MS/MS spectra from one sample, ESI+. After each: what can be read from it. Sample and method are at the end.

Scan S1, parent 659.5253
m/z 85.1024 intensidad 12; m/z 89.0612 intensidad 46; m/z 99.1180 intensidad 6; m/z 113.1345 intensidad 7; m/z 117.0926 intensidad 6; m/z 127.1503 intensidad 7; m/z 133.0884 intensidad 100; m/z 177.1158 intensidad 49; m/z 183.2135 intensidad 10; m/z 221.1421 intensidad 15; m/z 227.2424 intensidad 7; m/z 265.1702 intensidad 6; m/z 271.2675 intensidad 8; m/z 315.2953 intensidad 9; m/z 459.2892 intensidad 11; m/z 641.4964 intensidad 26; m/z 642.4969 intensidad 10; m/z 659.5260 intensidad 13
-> Ion formula probably C39H72NaO6+. This spectrum alone may not be enough to confirm it. Much of the strong signal is not assigned to this ion. Elutes at 7.3 min.

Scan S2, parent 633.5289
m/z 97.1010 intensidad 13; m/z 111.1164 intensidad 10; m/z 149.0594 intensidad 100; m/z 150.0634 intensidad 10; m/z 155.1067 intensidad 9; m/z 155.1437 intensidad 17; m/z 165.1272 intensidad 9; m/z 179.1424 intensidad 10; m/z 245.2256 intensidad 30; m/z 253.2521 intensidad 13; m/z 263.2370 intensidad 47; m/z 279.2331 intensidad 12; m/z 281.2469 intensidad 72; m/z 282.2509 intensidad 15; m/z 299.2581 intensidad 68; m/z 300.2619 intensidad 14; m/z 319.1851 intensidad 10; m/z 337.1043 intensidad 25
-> By mass alone: 111.1164 C8H15+, 97.1010 C7H13+. Elutes at 6.1 min.

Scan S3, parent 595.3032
m/z 107.0491 intensidad 12 (C7H7O+); m/z 123.0442 intensidad 7 (C7H7O2+); m/z 133.0643 intensidad 10 (C9H9O+); m/z 147.0803 intensidad 9 (C10H11O+); m/z 149.0589 intensidad 7 (C9H9O2+); m/z 187.1115 intensidad 17 (C13H15O+); m/z 211.0757 intensidad 8 (C14H11O2+); m/z 223.0748 intensidad 9 (C15H11O2+); m/z 263.1407 intensidad 9; m/z 279.1366 intensidad 17 (C19H19O2+); m/z 295.1330 intensidad 8 (C19H19O3+); m/z 383.1639 intensidad 14 (C26H23O3+); m/z 385.1783 intensidad 16 (C26H25O3+); m/z 395.2001 intensidad 20 (C28H27O2+); m/z 559.2820 intensidad 100 (C38H39O4+); m/z 560.2858 intensidad 39; m/z 561.2904 intensidad 8; m/z 577.2931 intensidad 12 (C38H41O5+)
-> Likely formula C38H42O6 ([M+H]+, ion C38H43O6+). Estimated probability 0.76. Elutes at 6.5 min.

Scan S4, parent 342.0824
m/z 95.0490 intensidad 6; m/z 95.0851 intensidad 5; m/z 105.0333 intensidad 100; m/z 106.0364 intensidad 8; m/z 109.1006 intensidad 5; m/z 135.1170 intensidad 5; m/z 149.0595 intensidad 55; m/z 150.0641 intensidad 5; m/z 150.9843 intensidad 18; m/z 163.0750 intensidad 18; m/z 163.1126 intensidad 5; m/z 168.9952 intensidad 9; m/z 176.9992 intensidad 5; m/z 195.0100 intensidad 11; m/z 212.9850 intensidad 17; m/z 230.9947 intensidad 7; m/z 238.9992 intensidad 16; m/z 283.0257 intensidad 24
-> Likely calcium adduct ion: CaC17H19N2OCl+. Estimated probability 0.55. Elutes at 6.0 min.

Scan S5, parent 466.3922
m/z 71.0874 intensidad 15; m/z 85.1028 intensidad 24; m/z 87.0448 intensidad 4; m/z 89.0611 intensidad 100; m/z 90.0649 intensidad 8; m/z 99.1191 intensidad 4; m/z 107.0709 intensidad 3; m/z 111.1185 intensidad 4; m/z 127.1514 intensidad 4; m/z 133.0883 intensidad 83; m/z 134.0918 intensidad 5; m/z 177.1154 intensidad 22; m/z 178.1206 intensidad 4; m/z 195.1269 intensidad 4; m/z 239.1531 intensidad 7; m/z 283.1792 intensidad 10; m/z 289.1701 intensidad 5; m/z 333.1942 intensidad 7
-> By mass alone: 89.0611 C4H9O2+, 85.1028 C6H13+. Elutes at 7.4 min.

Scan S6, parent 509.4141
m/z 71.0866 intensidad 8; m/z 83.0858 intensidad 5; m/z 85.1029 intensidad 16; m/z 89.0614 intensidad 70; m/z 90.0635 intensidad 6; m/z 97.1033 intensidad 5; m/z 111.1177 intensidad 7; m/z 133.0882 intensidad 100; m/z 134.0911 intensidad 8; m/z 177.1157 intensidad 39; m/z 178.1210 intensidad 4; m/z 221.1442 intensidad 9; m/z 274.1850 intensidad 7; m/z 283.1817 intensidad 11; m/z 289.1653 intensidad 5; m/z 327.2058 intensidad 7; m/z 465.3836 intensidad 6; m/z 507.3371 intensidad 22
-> By mass alone: 111.1177 C8H15+, 89.0614 C4H9O2+, 85.1029 C6H13+, 71.0866 C5H11+. Elutes at 7.3 min.

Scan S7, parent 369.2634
m/z 81.0697 intensidad 15 (C6H9+); m/z 93.0701 intensidad 22 (C7H9+); m/z 95.0843 intensidad 16 (C7H11+); m/z 105.0698 intensidad 19 (C8H9+); m/z 107.0851 intensidad 28 (C8H11+); m/z 109.1017 intensidad 18 (C8H13+); m/z 119.0857 intensidad 22 (C9H11+); m/z 121.1008 intensidad 17 (C9H13+); m/z 133.0999 intensidad 28; m/z 147.1174 intensidad 33 (C11H15+); m/z 151.1120 intensidad 100 (C10H15O+); m/z 159.1171 intensidad 17 (C12H15+); m/z 161.1318 intensidad 26 (C12H17+); m/z 165.1276 intensidad 26 (C11H17O+); m/z 179.1430 intensidad 19 (C12H19O+); m/z 249.2210 intensidad 16 (C17H29O+); m/z 277.2168 intensidad 66 (C18H29O2+); m/z 369.2585 intensidad 15
-> Probably MG 18:3;O, C21H36O5, as [M+H]+. Estimated probability 0.71. Elutes at 6.4 min.

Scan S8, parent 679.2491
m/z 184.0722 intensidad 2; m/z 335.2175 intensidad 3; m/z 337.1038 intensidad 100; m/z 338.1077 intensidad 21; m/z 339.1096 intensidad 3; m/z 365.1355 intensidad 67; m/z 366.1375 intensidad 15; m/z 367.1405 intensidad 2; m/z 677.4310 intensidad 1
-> Ion formula probably C38H40NaO10+. Another ion of the same compound would help confirm this. Estimated probability 0.55. Elutes at 6.6 min.

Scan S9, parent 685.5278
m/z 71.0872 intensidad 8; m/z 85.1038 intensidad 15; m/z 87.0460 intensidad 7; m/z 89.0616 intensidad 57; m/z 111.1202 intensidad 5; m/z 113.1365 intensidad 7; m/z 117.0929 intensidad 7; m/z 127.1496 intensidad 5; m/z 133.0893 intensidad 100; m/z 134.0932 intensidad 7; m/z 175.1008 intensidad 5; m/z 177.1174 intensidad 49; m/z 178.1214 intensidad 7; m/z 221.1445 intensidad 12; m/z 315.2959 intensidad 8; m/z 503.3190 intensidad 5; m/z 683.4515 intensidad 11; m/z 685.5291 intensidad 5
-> By mass alone: 117.0929 C6H13O2+, 71.0872 C5H11+. Elutes at 7.2 min.

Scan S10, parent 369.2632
m/z 79.0546 intensidad 18 (C6H7+); m/z 93.0694 intensidad 38 (C7H9+); m/z 95.0847 intensidad 22 (C7H11+); m/z 105.0700 intensidad 25 (C8H9+); m/z 107.0851 intensidad 22 (C8H11+); m/z 109.1010 intensidad 27 (C8H13+); m/z 119.0859 intensidad 21 (C9H11+); m/z 133.1012 intensidad 19 (C10H13+); m/z 135.1159 intensidad 23 (C10H15+); m/z 147.1162 intensidad 48 (C11H15+); m/z 149.1310 intensidad 19; m/z 151.1120 intensidad 100 (C10H15O+); m/z 161.1340 intensidad 33 (C12H17+); m/z 163.1120 intensidad 18 (C11H15O+); m/z 165.1281 intensidad 18 (C11H17O+); m/z 179.1432 intensidad 54 (C12H19O+); m/z 277.2161 intensidad 57 (C18H29O2+); m/z 369.2624 intensidad 19 (C21H37O5+ precursor)
-> Probably MG 18:3;O, C21H36O5, as [M+H]+. Estimated probability 0.70. Elutes at 6.4 min.

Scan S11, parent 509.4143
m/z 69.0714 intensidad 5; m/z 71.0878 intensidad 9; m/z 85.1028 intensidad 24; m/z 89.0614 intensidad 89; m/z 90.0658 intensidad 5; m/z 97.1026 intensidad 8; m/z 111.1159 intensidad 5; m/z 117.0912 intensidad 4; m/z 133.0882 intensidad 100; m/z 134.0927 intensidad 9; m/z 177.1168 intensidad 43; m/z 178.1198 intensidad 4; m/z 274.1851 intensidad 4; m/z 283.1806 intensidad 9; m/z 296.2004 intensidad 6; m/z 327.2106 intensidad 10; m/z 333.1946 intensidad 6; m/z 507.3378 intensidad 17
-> By mass alone: 97.1026 C7H13+, 89.0614 C4H9O2+, 85.1028 C6H13+. Elutes at 7.3 min.

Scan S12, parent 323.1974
m/z 98.9837 intensidad 1; m/z 109.0041 intensidad 11 (C2H6O3P+); m/z 136.9994 intensidad 100 (C3H6O4P+); m/z 138.0033 intensidad 3; m/z 155.0100 intensidad 13 (C3H8O5P+); m/z 211.0731 intensidad 3
-> [M+H]+ of C15H31O5P, probably butyl 3-dibutoxyphosphorylpropanoate, CCCCOC(=O)CCP(=O)(OCCCC)OCCCC. Class: Organic phosphonic acids and derivatives. Estimated probability 0.72. Elutes at 6.5 min.
Chance of each structure for C15H31O5P [M+H]+: butyl 3-dibutoxyphosphorylpropanoate, CCCCOC(=O)CCP(=O)(OCCCC)OCCCC (0.72) | something else (0.28)

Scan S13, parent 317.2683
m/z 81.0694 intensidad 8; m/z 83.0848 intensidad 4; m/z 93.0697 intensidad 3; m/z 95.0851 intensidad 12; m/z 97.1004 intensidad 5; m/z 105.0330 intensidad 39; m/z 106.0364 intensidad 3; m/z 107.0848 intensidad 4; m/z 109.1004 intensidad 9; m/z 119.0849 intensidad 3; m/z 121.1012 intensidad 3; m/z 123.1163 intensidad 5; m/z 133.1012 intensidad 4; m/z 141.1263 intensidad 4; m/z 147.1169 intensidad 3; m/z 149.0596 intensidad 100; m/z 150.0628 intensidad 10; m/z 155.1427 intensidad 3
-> Likely formula C18H36O4 ([M+H]+, ion C18H37O4+). Elutes at 6.2 min.

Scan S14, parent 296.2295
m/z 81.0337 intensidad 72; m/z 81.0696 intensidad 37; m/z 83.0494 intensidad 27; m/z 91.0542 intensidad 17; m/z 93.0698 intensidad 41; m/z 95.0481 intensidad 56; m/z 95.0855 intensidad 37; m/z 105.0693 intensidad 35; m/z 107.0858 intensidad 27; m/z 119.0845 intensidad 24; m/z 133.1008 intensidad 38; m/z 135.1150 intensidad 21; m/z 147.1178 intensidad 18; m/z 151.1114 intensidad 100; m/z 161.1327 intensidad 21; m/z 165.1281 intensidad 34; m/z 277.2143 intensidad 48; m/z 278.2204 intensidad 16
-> Ion formula probably C18H31O3+. The selected precursor is its M+1 isotope peak. Estimated probability 0.68. Elutes at 6.9 min.

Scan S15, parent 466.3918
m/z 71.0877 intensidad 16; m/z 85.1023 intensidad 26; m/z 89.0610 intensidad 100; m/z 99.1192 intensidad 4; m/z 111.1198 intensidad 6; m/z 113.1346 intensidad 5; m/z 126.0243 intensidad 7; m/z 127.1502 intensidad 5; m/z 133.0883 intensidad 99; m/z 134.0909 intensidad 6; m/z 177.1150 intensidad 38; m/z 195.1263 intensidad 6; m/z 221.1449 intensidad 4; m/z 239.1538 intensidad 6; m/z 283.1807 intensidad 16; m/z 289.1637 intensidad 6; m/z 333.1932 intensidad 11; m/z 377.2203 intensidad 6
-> By mass alone: 89.0610 C4H9O2+, 85.1023 C6H13+. Elutes at 7.4 min.

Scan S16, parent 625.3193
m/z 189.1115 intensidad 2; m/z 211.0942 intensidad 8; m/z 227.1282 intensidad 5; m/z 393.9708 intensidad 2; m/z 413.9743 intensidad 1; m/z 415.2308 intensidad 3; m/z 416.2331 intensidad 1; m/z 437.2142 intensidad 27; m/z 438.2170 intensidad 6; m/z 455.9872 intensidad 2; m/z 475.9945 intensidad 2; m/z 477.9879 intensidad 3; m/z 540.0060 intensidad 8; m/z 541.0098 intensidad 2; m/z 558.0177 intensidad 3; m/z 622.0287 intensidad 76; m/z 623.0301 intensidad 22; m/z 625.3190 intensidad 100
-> Ion formula probably C30H50NaO12+. This scan alone may not settle the call. Elutes at 5.8 min.

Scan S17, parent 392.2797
m/z 85.0281 intensidad 100 (C4H5O2+); m/z 91.0533 intensidad 8 (C7H7+); m/z 105.0318 intensidad 9; m/z 105.0698 intensidad 13 (C8H9+); m/z 107.0850 intensidad 10 (C8H11+); m/z 125.0964 intensidad 22 (C8H13O+); m/z 127.1122 intensidad 11 (C8H15O+); m/z 133.1003 intensidad 16 (C10H13+); m/z 144.0997 intensidad 15; m/z 161.1313 intensidad 10 (C12H17+); m/z 183.0645 intensidad 13 (C9H11O4+); m/z 189.1675 intensidad 8; m/z 201.1474 intensidad 18 (C11H21O3+); m/z 227.1272 intensidad 19 (C12H19O4+); m/z 245.1414 intensidad 13; m/z 246.1410 intensidad 11; m/z 333.2060 intensidad 27 (C20H29O4+); m/z 392.2792 intensidad 33 (C23H38NO4+ precursor)
-> Ion formula probably C23H38NO4+. Estimated probability 0.53. Elutes at 6.1 min.

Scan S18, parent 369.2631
m/z 81.0332 intensidad 20 (C5H5O+); m/z 81.0695 intensidad 16 (C6H9+); m/z 93.0692 intensidad 12 (C7H9+); m/z 95.0486 intensidad 24 (C6H7O+); m/z 95.0853 intensidad 13 (C7H11+); m/z 105.0695 intensidad 13 (C8H9+); m/z 107.0854 intensidad 21 (C8H11+); m/z 109.1009 intensidad 21 (C8H13+); m/z 119.0854 intensidad 14 (C9H11+); m/z 133.1012 intensidad 29 (C10H13+); m/z 147.1166 intensidad 22 (C11H15+); m/z 151.1114 intensidad 100 (C10H15O+); m/z 161.1314 intensidad 15 (C12H17+); m/z 165.1273 intensidad 29 (C11H17O+); m/z 193.1220 intensidad 17 (C12H17O2+); m/z 231.2112 intensidad 12 (C17H27+); m/z 249.2222 intensidad 21 (C17H29O+); m/z 277.2157 intensidad 59 (C18H29O2+)
-> Probably MG 18:3;O, C21H36O5, as [M+H]+. Estimated probability 0.73. Elutes at 6.4 min.

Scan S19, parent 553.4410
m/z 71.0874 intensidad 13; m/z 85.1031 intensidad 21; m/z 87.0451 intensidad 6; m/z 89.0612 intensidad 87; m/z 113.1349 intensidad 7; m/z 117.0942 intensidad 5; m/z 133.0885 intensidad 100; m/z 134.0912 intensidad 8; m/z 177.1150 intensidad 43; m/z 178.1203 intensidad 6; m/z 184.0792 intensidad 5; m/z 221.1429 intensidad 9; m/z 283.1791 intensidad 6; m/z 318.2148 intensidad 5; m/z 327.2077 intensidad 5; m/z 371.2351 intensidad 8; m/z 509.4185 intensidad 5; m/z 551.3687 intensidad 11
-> By mass alone: 89.0612 C4H9O2+, 87.0451 C4H7O2+. Elutes at 7.3 min.

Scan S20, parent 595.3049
m/z 107.0486 intensidad 16 (C7H7O+); m/z 123.0437 intensidad 25 (C7H7O2+); m/z 133.0642 intensidad 17 (C9H9O+); m/z 149.0598 intensidad 22 (C9H9O2+); m/z 187.1118 intensidad 32 (C13H15O+); m/z 211.0753 intensidad 18 (C14H11O2+); m/z 223.0752 intensidad 20 (C15H11O2+); m/z 261.1274 intensidad 19 (C19H17O+); m/z 262.1342 intensidad 19; m/z 263.1429 intensidad 26 (C19H19O+); m/z 279.1375 intensidad 50 (C19H19O2+); m/z 295.1330 intensidad 20 (C19H19O3+); m/z 395.1996 intensidad 37 (C28H27O2+); m/z 409.2156 intensidad 24 (C29H29O2+); m/z 449.2472 intensidad 16 (C32H33O2+); m/z 559.2834 intensidad 100 (C38H39O4+); m/z 560.2875 intensidad 38; m/z 577.2937 intensidad 19 (C38H41O5+)
-> Likely formula C38H42O6 ([M+H]+, ion C38H43O6+). Estimated probability 0.76. Elutes at 6.3 min.

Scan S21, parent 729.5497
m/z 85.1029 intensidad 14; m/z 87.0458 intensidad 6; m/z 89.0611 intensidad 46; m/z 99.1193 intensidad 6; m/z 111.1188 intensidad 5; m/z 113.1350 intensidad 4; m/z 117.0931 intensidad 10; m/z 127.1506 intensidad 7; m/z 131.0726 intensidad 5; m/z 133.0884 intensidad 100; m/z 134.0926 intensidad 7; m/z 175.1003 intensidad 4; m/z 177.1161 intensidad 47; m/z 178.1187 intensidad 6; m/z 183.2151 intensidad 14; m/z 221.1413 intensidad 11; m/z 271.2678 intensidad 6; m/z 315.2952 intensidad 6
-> By mass alone: 89.0611 C4H9O2+, 87.0458 C4H7O2+, 85.1029 C6H13+. Elutes at 7.3 min.

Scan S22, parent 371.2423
m/z 81.0702 intensidad 13 (C6H9+); m/z 83.0863 intensidad 11 (C6H11+); m/z 97.1009 intensidad 71 (C7H13+); m/z 101.0954 intensidad 11 (C6H13O+); m/z 105.0700 intensidad 11 (C8H9+); m/z 107.0854 intensidad 24 (C8H11+); m/z 125.0953 intensidad 100 (C8H13O+); m/z 127.1109 intensidad 20 (C8H15O+); m/z 135.0789 intensidad 18; m/z 149.0588 intensidad 28 (C9H9O2+); m/z 171.1040 intensidad 20; m/z 189.1105 intensidad 36; m/z 227.0590 intensidad 10; m/z 245.0683 intensidad 13; m/z 247.0857 intensidad 12; m/z 263.0782 intensidad 18; m/z 307.1196 intensidad 14; m/z 371.2421 intensidad 32 (C20H35O6+ precursor)
-> Ion formula probably C20H35O6+. Another ion of the same compound would help confirm this. Estimated probability 0.52. Elutes at 6.2 min.

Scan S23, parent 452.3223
m/z 89.0601 intensidad 15 (C4H9O2+); m/z 101.0954 intensidad 7 (C6H13O+); m/z 107.0703 intensidad 15 (C4H11O3+); m/z 111.0445 intensidad 11 (C6H7O2+); m/z 127.0761 intensidad 5 (C7H11O2+); m/z 145.1223 intensidad 26 (C8H17O2+); m/z 146.1249 intensidad 7; m/z 155.0692 intensidad 100 (C8H11O3+); m/z 156.0731 intensidad 11; m/z 157.0861 intensidad 24 (C8H13O3+); m/z 163.1320 intensidad 47 (C8H19O3+); m/z 173.0813 intensidad 15 (C8H13O4+); m/z 217.1068 intensidad 19 (C10H17O5+); m/z 255.1595 intensidad 12; m/z 261.1372 intensidad 5; m/z 317.1978 intensidad 28; m/z 449.2510 intensidad 17; m/z 450.2537 intensidad 8
-> [M+NH4]+ of C22H42O8; best candidate, uncertain: Bis[2-(2-butoxyethoxy)ethyl] hexandioate, CCCCOCCOCCOC(=O)CCCCC(=O)OCCOCCOCCCC. Estimated probability 0.66. Elutes at 6.7 min.
Chance of each structure for C22H42O8 [M+NH4]+: Bis[2-(2-butoxyethoxy)ethyl] hexandioate, CCCCOCCOCCOC(=O)CCCCC(=O)OCCOCCOCCCC (0.66) | bis[2-[2-(2-methylpropoxy)ethoxy]ethyl] hexanedioate, CC(C)COCCOCCOC(=O)CCCCC(=O)OCCOCCOCC(C)C (0.05) | something else (0.29)

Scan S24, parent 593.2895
m/z 133.0648 intensidad 19 (C9H9O+); m/z 211.0751 intensidad 37 (C14H11O2+); m/z 223.0751 intensidad 36 (C15H11O2+); m/z 225.0908 intensidad 18 (C15H13O2+); m/z 237.0915 intensidad 23 (C16H13O2+); m/z 239.0699 intensidad 49 (C15H11O3+); m/z 241.0847 intensidad 21 (C15H13O3+); m/z 249.0909 intensidad 19 (C17H13O2+); m/z 265.0856 intensidad 30 (C17H13O3+); m/z 267.1011 intensidad 22 (C17H15O3+); m/z 279.1383 intensidad 32 (C19H19O2+); m/z 293.1166 intensidad 30 (C19H17O3+); m/z 311.1276 intensidad 57 (C19H19O4+); m/z 398.1873 intensidad 21; m/z 575.2792 intensidad 100 (C38H39O5+); m/z 576.2820 intensidad 46; m/z 591.4067 intensidad 24; m/z 593.2951 intensidad 15 (C38H41O6+ precursor)
-> Ion formula probably C38H41O6+. This scan alone may not settle the call. Estimated probability 0.65. Elutes at 5.9 min.

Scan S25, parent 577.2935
m/z 107.0483 intensidad 13 (C7H7O+); m/z 123.0429 intensidad 19 (C7H7O2+); m/z 133.0641 intensidad 15 (C9H9O+); m/z 149.0598 intensidad 33 (C9H9O2+); m/z 187.1104 intensidad 24 (C13H15O+); m/z 211.0752 intensidad 14 (C14H11O2+); m/z 223.0735 intensidad 18; m/z 227.0690 intensidad 16 (C14H11O3+); m/z 261.1096 intensidad 25; m/z 279.1367 intensidad 24 (C19H19O2+); m/z 337.1037 intensidad 45; m/z 365.1412 intensidad 13 (C22H21O5+); m/z 383.1641 intensidad 18 (C26H23O3+); m/z 384.1701 intensidad 12; m/z 385.1780 intensidad 22 (C26H25O3+); m/z 395.1987 intensidad 30 (C28H27O2+); m/z 559.2819 intensidad 100 (C38H39O4+); m/z 560.2864 intensidad 41
-> Ion formula probably C38H41O5+. Another ion of the same compound would help confirm this. Estimated probability 0.56. Elutes at 6.5 min.

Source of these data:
Organism: Homo sapiens
Mass spectrometer: maXis
Preparation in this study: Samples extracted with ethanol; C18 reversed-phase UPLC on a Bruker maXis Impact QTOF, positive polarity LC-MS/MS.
Clinical group: healthy late preterm infant
Material: feces
Method: C18 RP-UPLC maXis Impact positive mode
MassIVE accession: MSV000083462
